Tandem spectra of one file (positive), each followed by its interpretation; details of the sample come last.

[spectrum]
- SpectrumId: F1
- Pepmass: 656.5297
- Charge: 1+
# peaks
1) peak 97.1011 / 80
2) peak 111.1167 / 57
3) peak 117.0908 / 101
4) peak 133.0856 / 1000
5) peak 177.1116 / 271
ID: [M+NH4]+ of C34H70O10; a weak lead is CCCCCCCCCCCCCCCCOCCOCCOCCOCCOCCOCCOCCOCCOCCO or something close to it. Likely class: Organooxygen compounds. RT = 28.4 min.
Annotated peaks: 97.1011: C7H13+ | 111.1167: C8H15+ | 117.0908: C6H13O2+
Ranked candidates for C34H70O10 [M+NH4]+: CCCCCCCCCCCCCCCCOCCOCCOCCOCCOCCOCCOCCOCCOCCO (0.37) | other (0.63)

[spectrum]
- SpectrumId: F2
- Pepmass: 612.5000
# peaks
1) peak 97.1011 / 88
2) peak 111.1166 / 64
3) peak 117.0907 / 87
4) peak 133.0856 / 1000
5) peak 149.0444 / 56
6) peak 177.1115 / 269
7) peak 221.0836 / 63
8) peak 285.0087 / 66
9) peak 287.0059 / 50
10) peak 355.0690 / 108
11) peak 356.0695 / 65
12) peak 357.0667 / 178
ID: Tentative composition C32H70NO9+. This spectrum alone may not be enough to confirm it. RT = 29.0 min.
Annotated peaks: 97.1011: C7H13+ | 111.1166: C8H15+ | 117.0907: C6H13O2+ | 149.0444: C5H9O5+
Ranked candidates for C32H66O9 [M+NH4]+: CCCCCCCCCCCCCCCCOCCOCCOCCOCCOCCOCCOCCOCCO (0.26) | other (0.74)

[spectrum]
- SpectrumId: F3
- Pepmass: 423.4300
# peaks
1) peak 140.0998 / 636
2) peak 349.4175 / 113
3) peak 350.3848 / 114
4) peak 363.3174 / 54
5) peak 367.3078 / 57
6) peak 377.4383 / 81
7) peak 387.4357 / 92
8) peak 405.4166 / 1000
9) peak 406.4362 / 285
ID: Tentative composition C27H55N2O+. RT = 30.0 min

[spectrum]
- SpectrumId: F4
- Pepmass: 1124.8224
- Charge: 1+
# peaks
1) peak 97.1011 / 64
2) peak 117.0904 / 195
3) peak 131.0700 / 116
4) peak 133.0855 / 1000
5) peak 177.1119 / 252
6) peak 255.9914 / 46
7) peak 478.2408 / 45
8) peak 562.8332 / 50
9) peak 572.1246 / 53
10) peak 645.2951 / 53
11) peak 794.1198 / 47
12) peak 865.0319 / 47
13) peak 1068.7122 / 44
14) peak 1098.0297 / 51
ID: Tentative composition C56H118NO20+. RT = 30.1 min.
Annotated peaks: 97.1011: C7H13+ | 117.0904: C6H13O2+ | 131.0700: C6H11O3+ | 133.0855: C6H13O3+ | 177.1119: C8H17O4+ | 255.9914: C5H6NO11+
Ranked candidates for C56H114O20 [M+NH4]+: CCCCCCCCCCCCCCCCCCOCCOCCOCCOCCOCCOCCOCCOCCOCCOCCOCCOCCOCCOCCOCCOCCOCCOCCOCCO (0.45) | other (0.55)

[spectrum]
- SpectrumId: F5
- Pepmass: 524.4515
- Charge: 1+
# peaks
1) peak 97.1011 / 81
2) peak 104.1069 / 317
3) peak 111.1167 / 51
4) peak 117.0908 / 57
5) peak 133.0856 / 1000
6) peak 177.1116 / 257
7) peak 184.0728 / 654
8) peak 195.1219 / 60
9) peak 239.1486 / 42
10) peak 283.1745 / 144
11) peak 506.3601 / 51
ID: By mass alone: 111.1167 C8H15+, 104.1069 C5H14NO+, 97.1011 C7H13+. Commonly read as 104.1069 (choline), though other structures fit. No formula scored well. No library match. RT = 30.4 min

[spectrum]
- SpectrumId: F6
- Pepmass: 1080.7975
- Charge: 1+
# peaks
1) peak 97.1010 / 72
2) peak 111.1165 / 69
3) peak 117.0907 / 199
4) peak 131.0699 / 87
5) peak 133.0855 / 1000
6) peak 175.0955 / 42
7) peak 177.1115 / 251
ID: [M+NH4]+ of C54H110O19; a weak lead is CCCCCCCCCCCCCCCCCCOCCOCCOCCOCCOCCOCCOCCOCCOCCOCCOCCOCCOCCOCCOCCOCCOCCOCCO or something close to it. Likely class: Organooxygen compounds. RT = 30.5 min.
Annotated peaks: 97.1010: C7H13+ | 111.1165: C8H15+ | 117.0907: C6H13O2+ | 131.0699: C6H11O3+ | 133.0855: C6H13O3+ | 175.0955: C8H15O4+ | 177.1115: C8H17O4+
Ranked candidates for C54H110O19 [M+NH4]+: CCCCCCCCCCCCCCCCCCOCCOCCOCCOCCOCCOCCOCCOCCOCCOCCOCCOCCOCCOCCOCCOCCOCCOCCO (0.31) | other (0.69)

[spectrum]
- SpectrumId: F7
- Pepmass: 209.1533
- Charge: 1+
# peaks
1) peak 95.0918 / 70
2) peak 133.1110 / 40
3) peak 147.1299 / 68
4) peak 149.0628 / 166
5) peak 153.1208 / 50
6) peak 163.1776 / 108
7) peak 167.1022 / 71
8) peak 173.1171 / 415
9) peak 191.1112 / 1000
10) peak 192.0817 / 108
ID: Ion formula C13H21O2+; adduct and structure open. A better scan would help confirm this. Much of the strong signal is not assigned to this ion. RT = 30.8 min

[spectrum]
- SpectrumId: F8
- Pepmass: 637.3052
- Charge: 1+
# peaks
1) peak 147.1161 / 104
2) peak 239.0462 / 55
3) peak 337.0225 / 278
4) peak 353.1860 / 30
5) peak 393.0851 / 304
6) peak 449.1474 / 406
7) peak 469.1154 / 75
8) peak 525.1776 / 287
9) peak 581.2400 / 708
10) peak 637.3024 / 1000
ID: Tentative composition C33H51O8P2+. RT = 31.3 min.
Annotated peaks: 147.1161: C11H15+ | 239.0462: C11H12O4P+ | 353.1860: C19H30O4P+ | 393.0851: C15H23O8P2+ | 449.1474: C19H31O8P2+ | 469.1154: C21H27O8P2+ | 525.1776: C25H35O8P2+ | 581.2400: C29H43O8P2+ | 637.3024: C33H51O8P2+ precursor
Ranked candidates for C33H50O8P2 [M+H]+: CC(C)(C)c1ccc(OP2(=O)OCC3(CO2)COP(=O)(Oc2ccc(C(C)(C)C)cc2C(C)(C)C)OC3)c(C(C)(C)C)c1 (0.24) | other (0.76)

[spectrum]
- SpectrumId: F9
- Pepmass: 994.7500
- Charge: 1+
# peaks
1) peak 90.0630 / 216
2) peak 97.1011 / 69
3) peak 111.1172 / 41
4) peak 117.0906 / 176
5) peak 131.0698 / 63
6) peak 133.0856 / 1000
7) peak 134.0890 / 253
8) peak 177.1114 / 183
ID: Tentative composition C50H106NO17+. What was isolated is the M+2 isotope of that ion. RT = 31.4 min

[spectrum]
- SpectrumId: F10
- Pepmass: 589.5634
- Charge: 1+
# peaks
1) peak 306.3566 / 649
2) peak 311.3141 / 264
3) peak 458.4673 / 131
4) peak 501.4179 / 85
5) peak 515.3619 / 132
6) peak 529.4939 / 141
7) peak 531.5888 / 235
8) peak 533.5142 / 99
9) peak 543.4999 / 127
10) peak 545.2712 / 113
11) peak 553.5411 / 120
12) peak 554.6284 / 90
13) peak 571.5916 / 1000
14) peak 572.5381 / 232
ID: Losses from the precursor: NH3 to 572.5381, 2 H2O to 553.5411. No formula scored well. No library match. RT = 31.7 min

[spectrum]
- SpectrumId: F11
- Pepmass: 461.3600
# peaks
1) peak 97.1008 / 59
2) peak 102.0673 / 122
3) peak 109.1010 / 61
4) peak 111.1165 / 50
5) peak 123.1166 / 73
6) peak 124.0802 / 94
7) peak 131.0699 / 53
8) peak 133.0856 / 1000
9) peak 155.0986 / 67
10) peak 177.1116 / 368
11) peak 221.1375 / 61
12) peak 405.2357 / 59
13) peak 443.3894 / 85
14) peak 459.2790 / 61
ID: By mass alone: 123.1166 C9H15+, 111.1165 C8H15+, 109.1010 C8H13+, 97.1008 C7H13+. No formula scored well. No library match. RT = 32.4 min

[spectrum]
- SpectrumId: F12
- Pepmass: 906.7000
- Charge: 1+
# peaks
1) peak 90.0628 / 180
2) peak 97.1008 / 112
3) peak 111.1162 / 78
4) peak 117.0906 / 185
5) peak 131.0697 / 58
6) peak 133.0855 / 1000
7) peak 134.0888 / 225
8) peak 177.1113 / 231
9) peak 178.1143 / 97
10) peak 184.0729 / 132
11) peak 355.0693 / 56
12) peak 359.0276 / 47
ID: Tentative composition C46H98NO15+. What was isolated is the M+2 isotope of that ion. RT = 32.4 min

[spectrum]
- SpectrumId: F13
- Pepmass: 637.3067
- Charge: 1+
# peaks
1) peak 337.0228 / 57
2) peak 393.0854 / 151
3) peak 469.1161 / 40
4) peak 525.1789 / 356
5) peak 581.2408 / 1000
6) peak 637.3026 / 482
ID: Losses from the precursor: C4H8 to 581.2408. Tentative formulas, best first: C29H49O15+ 0.43. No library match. RT = 32.5 min

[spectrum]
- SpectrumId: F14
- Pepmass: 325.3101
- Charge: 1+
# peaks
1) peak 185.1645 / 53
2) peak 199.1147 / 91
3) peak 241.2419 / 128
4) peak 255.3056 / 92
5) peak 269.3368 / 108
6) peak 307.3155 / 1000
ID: Ion formula C21H41O2+; adduct and structure open. A better scan would help confirm this. Much of the strong signal is not assigned to this ion. RT = 32.9 min

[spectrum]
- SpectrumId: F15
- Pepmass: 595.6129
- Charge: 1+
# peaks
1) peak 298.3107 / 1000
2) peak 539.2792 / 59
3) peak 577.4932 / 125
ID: Possibly a dimer of the ion at 298.3107. Tentative formulas, best first: C38H79N2O2+ 0.12. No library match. RT = 33.1 min

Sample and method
Organism: Homo sapiens
Instrument: LTQ Orbitrap Velos
Material: primary lung fibroblasts
Time: 48 h
Treatment: icMERS-CoV infection
Method: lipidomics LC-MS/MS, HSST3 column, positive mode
Project: Primary human fibroblasts Lipidome response to an icMERS coronavirus (GNPS)
